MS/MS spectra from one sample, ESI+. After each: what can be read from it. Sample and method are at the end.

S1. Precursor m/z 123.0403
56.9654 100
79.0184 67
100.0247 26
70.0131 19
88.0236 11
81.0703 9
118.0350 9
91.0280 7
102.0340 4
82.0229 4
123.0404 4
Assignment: Unassigned. Retention 13.5 min.

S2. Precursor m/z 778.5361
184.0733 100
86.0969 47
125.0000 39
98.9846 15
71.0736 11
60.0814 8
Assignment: Tentative composition C42H78NNaO8P+. Another ion of the same compound would help confirm this. (p = 0.78). Retention 13.5 min.

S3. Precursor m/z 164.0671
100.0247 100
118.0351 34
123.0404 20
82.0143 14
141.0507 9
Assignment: Likely magnesium adduct ion: MgC6H10N3O+. (p = 0.56). Retention 13.6 min.

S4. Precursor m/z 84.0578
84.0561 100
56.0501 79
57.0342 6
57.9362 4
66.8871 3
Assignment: By mass alone: 57.0342 C3H5O+, 56.0501 C3H6N+. Retention 13.6 min.

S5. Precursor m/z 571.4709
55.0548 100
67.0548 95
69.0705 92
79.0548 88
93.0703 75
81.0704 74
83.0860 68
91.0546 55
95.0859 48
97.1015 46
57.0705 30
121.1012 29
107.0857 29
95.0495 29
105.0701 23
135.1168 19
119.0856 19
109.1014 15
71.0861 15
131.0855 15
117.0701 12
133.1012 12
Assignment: Tentative composition C37H63O4+. (p = 0.73). Retention 13.7 min.

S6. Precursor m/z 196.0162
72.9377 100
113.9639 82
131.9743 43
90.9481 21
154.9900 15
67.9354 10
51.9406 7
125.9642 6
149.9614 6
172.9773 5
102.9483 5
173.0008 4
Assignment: Reads as inorganic or metal-containing ion. (p = 0.80). Retention 13.7 min.

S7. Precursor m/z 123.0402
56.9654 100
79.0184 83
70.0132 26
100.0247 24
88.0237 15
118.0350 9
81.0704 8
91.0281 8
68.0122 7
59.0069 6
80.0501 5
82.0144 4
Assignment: No confident match or formula. Retention 13.7 min.

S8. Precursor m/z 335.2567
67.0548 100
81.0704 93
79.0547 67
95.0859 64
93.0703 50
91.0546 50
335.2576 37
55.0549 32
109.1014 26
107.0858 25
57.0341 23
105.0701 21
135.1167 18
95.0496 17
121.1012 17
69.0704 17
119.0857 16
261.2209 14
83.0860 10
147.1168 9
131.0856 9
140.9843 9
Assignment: Assigned ions: 81.0704 C6H9+, 67.0548 C5H7+. Tentatively the lipid MG 18:3 (C21H36O4, [M+H-H2O]+). (p = 0.59). Retention 13.7 min.

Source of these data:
Species: Arabidopsis thaliana
Instrument: Q Exactive
Study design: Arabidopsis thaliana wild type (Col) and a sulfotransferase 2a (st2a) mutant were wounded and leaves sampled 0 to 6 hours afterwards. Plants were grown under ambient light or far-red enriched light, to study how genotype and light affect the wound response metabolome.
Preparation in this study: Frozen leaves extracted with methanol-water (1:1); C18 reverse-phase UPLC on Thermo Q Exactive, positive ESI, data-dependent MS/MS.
Time: 1 h after wounding
Method: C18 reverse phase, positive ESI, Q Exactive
Material: leaves
Setting: far-red enriched light
Extract: methanol-water (1:1)
Treatment: wounding
Genotype: sulfotransferase 2a mutant
Dataset: Athaliana WT mutant 0-6h positive mode
Repository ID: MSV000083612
